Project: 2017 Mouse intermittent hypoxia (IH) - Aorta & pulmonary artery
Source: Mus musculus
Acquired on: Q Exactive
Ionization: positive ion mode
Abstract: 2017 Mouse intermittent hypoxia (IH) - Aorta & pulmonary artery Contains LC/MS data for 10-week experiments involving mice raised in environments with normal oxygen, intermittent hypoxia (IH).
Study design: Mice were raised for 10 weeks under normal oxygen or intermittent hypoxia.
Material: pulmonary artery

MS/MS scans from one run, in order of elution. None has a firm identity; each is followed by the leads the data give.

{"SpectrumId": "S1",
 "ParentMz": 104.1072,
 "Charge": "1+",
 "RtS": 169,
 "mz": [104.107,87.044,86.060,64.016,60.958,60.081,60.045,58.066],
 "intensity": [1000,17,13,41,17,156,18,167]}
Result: Tentatively Choline, C[N+](C)(C)CCO or a related isomer (C5H14NO, [M]+). Class: Organonitrogen compounds.
Fragment ions: m/z 58.066 C3H8N+ (C2H6O lost); m/z 60.045 C2H6NO+ (C3H8 lost); m/z 60.081 C3H10N+ (C2H4O lost); m/z 104.107 C5H14NO+ precursor
Chance of each structure for C5H14NO [M]+: Choline, C[N+](C)(C)CCO: 47%; none of these: 53%

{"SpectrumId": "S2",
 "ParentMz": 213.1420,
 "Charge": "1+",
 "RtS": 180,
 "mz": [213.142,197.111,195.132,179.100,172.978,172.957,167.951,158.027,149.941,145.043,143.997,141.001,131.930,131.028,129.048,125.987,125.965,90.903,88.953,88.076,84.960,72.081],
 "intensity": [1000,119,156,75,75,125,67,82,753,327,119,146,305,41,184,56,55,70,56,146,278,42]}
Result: Losses from the precursor: H2O to 195.132. Low-mass fragments fit 72.081 C4H10N+.

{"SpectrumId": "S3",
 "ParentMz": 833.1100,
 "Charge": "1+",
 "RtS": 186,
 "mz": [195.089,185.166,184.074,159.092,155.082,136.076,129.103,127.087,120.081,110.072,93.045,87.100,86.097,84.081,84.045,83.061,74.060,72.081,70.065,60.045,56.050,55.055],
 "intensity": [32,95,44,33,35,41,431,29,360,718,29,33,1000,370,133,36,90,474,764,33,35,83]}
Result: Low-mass fragments fit 129.103 C6H13N2O+, 120.081 C8H10N+, 110.072 C5H8N3+, 86.097 C5H12N+, 84.081 C5H10N+, 84.045 C4H6NO+, 74.060 C3H8NO+, 72.081 C4H10N+, 70.065 C4H8N+, 55.055 C4H7+. Commonly read as 120.081 (phenylalanine immonium), 110.072 (histidine immonium), 84.081 (lysine or pipecolate immonium), though other structures fit.

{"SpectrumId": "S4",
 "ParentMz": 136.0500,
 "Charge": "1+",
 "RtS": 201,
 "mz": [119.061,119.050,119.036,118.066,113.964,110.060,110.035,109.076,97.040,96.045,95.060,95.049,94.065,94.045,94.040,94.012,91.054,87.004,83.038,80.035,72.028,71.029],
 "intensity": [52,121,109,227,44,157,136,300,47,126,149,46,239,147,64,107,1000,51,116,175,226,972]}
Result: Low-mass fragments fit 110.035 C4H4N3O+, 94.040 C4H4N3+.

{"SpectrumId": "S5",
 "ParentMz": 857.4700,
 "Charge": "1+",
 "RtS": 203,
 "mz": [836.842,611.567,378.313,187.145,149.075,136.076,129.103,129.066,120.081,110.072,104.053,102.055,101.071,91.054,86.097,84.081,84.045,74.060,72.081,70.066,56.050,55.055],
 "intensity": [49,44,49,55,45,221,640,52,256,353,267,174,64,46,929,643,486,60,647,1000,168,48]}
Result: Low-mass fragments fit 136.076 C8H10NO+, 129.103 C6H13N2O+, 129.066 C5H9N2O2+, 120.081 C8H10N+, 110.072 C5H8N3+, 102.055 C4H8NO2+, 101.071 C4H9N2O+, 86.097 C5H12N+, 84.081 C5H10N+, 84.045 C4H6NO+, 74.060 C3H8NO+, 72.081 C4H10N+, 70.066 C4H8N+, 56.050 C3H6N+. Commonly read as 136.076 (tyrosine immonium), 120.081 (phenylalanine immonium), 110.072 (histidine immonium), though other structures fit.

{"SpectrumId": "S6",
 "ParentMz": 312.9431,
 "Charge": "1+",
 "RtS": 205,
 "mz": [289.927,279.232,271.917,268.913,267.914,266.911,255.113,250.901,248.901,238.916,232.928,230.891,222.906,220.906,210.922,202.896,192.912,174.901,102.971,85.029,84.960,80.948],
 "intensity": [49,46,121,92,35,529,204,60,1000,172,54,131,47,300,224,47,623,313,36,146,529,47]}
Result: Likely inorganic or metal-containing ion.

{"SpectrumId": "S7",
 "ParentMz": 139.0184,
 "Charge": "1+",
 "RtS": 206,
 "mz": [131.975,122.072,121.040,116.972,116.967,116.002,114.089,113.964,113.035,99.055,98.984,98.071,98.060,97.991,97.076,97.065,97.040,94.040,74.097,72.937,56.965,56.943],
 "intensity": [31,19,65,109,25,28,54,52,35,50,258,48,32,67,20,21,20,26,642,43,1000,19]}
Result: Unassigned.

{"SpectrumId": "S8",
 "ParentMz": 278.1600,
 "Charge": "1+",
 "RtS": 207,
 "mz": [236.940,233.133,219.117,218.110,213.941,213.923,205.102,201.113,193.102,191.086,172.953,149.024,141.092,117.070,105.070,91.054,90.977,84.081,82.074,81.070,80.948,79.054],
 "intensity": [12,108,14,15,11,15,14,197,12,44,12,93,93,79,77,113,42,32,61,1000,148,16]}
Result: Ranked ion formulas (unconfirmed): C12H24NO6+ (score 0.63, explains 61%). If C12H24NO6+: fragment formulas: 201.113 C10H17O4+, 149.024 C8H5O3+, 141.092 C8H13O2+, 117.070 C9H9+, 105.070 C8H9+, 91.054 C7H7+, 81.070 C6H9+.

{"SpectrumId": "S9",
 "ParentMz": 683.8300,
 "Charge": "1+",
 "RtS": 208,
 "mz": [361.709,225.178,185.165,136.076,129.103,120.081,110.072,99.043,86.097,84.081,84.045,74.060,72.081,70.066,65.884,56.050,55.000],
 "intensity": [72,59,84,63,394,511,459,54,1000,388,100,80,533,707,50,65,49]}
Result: Low-mass fragments fit 136.076 C8H10NO+, 129.103 C6H13N2O+, 120.081 C8H10N+, 110.072 C5H8N3+, 86.097 C5H12N+, 84.081 C5H10N+, 84.045 C4H6NO+, 74.060 C3H8NO+, 72.081 C4H10N+, 70.066 C4H8N+, 56.050 C3H6N+. Commonly read as 120.081 (phenylalanine immonium), 110.072 (histidine immonium), 86.097 (leucine or isoleucine immonium), though other structures fit.

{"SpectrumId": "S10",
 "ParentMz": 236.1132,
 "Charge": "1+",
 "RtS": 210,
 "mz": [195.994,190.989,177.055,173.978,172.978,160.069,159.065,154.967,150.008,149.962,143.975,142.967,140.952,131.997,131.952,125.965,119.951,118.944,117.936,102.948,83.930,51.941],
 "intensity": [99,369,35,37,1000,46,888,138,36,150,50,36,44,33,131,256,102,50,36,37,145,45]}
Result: Composition C9H18NO6+; not identified further. Some main peaks are unassigned, so the spectrum may be mixed.

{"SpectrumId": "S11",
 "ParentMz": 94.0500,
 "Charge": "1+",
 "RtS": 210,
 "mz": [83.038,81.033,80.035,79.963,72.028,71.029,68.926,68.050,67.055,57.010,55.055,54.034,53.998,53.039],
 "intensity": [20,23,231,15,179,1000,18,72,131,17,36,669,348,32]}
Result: Unknown.

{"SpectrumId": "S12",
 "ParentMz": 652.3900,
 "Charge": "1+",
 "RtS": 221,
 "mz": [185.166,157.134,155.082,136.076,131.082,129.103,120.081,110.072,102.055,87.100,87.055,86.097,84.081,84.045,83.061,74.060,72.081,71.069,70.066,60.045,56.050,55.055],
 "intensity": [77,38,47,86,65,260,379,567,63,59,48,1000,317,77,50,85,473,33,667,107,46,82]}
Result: Low-mass fragments fit 136.076 C8H10NO+, 131.082 C5H11N2O2+, 129.103 C6H13N2O+, 120.081 C8H10N+, 110.072 C5H8N3+, 102.055 C4H8NO2+, 86.097 C5H12N+, 84.081 C5H10N+, 84.045 C4H6NO+, 74.060 C3H8NO+, 72.081 C4H10N+, 70.066 C4H8N+, 60.045 C2H6NO+, 55.055 C4H7+. Commonly read as 120.081 (phenylalanine immonium), 110.072 (histidine immonium), 86.097 (leucine or isoleucine immonium), though other structures fit.

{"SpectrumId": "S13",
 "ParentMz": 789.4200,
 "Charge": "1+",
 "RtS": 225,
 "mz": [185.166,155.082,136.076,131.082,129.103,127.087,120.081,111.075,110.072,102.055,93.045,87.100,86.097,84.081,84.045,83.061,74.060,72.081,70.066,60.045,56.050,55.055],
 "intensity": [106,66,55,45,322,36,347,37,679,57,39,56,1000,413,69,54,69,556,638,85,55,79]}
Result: Low-mass fragments fit 155.082 C7H11N2O2+, 136.076 C8H10NO+, 129.103 C6H13N2O+, 120.081 C8H10N+, 110.072 C5H8N3+, 102.055 C4H8NO2+, 86.097 C5H12N+, 84.081 C5H10N+, 84.045 C4H6NO+, 83.061 C4H7N2+, 74.060 C3H8NO+, 72.081 C4H10N+, 70.066 C4H8N+, 60.045 C2H6NO+, 56.050 C3H6N+, 55.055 C4H7+. Commonly read as 120.081 (phenylalanine immonium), 110.072 (histidine immonium), 86.097 (leucine or isoleucine immonium), though other structures fit.

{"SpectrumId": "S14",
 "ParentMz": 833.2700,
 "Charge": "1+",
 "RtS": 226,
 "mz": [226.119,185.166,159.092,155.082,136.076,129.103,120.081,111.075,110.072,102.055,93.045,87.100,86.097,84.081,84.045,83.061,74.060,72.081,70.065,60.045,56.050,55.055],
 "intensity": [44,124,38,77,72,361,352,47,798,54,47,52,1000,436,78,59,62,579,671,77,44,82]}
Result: Low-mass fragments fit 155.082 C7H11N2O2+, 136.076 C8H10NO+, 129.103 C6H13N2O+, 120.081 C8H10N+, 110.072 C5H8N3+, 102.055 C4H8NO2+, 86.097 C5H12N+, 84.081 C5H10N+, 84.045 C4H6NO+, 83.061 C4H7N2+, 74.060 C3H8NO+, 72.081 C4H10N+, 70.065 C4H8N+, 60.045 C2H6NO+, 55.055 C4H7+. Commonly read as 120.081 (phenylalanine immonium), 110.072 (histidine immonium), 86.097 (leucine or isoleucine immonium), though other structures fit.

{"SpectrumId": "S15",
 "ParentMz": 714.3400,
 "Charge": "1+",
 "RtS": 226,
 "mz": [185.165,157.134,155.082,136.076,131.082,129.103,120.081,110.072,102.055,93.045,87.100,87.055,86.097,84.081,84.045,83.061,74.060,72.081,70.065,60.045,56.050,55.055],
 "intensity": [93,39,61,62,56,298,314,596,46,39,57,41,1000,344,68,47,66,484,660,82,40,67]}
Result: Low-mass fragments fit 155.082 C7H11N2O2+, 136.076 C8H10NO+, 131.082 C5H11N2O2+, 129.103 C6H13N2O+, 120.081 C8H10N+, 110.072 C5H8N3+, 86.097 C5H12N+, 84.081 C5H10N+, 84.045 C4H6NO+, 74.060 C3H8NO+, 72.081 C4H10N+, 70.065 C4H8N+, 60.045 C2H6NO+, 55.055 C4H7+. Commonly read as 120.081 (phenylalanine immonium), 110.072 (histidine immonium), 86.097 (leucine or isoleucine immonium), though other structures fit. Ranked ion formulas (unconfirmed): C40H48N3O9+ (score 0.10, explains 97%).
